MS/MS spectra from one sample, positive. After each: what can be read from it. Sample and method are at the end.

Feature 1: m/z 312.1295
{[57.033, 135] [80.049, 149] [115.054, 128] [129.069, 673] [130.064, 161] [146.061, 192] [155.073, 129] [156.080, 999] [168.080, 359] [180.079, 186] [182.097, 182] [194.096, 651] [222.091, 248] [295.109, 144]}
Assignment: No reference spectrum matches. No formula scored well. Low-mass fragments fit 156.080 C11H10N+, 130.064 C9H8N+, 129.069 C10H9+, 80.049 C5H6N+, 57.033 C3H5O+. Commonly read as 130.064 (indole methylene), though other structures fit. It comes off at 259 s.

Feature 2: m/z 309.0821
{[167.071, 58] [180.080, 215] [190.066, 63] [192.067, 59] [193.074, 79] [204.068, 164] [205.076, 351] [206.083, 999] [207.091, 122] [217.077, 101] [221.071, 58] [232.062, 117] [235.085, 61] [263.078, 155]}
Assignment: Probably not a sample metabolite as such: calcium adduct ion, CaC14H21O3S+. It comes off at 261 s.

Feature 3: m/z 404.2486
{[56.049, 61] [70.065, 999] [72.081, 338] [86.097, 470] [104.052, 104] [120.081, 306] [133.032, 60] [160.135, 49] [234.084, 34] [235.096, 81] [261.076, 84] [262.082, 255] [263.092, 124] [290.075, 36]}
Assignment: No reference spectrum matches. No formula scored well. Low-mass fragments fit 120.081 C8H10N+, 86.097 C5H12N+, 72.081 C4H10N+, 70.065 C4H8N+, 56.049 C3H6N+. Commonly read as 120.081 (phenylalanine immonium), 86.097 (leucine or isoleucine immonium), 70.065 (proline immonium), though other structures fit. It comes off at 263 s.

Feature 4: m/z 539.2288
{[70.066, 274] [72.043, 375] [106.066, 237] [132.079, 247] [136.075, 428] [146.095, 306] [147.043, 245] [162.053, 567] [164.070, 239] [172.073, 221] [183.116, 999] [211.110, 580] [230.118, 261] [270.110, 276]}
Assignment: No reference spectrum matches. No formula scored well. Low-mass fragments fit 106.066 C7H8N+, 70.066 C4H8N+. Commonly read as 70.066 (proline immonium), though other structures fit. It comes off at 270 s.

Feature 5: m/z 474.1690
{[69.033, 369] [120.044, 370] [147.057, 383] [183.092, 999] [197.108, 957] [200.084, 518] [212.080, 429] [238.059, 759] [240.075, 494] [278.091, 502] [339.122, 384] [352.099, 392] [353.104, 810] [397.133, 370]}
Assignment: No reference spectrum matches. Tentative formulas, best first: C23H28N3O6S+ (95% of fragment height). It comes off at 273 s.

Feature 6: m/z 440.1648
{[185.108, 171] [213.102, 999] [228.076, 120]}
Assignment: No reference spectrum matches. Tentative formulas, best first: C19H26N3O9+ (100% of fragment height). It comes off at 277 s.

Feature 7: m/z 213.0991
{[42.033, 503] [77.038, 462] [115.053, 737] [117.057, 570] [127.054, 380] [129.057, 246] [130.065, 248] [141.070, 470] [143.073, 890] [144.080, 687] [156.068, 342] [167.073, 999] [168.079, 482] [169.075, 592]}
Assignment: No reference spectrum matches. No formula scored well. Low-mass fragments fit 144.080 C10H10N+, 130.065 C9H8N+, 115.053 C9H7+, 77.038 C6H5+, 42.033 C2H4N+. Commonly read as 130.065 (indole methylene), though other structures fit. It comes off at 278 s.

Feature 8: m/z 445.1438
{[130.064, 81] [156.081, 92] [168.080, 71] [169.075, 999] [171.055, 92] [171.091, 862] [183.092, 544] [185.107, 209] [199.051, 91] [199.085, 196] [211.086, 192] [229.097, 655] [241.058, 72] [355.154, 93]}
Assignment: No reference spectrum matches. Tentative formulas, best first: C18H25N2O11+ (96% of fragment height). Low-mass fragments fit 171.091 C11H11N2+, 156.081 C11H10N+. It comes off at 283 s.

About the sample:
Species: Penicillium atrosanguineum
Instrument: 6545 Q-TOF LC/MS
Study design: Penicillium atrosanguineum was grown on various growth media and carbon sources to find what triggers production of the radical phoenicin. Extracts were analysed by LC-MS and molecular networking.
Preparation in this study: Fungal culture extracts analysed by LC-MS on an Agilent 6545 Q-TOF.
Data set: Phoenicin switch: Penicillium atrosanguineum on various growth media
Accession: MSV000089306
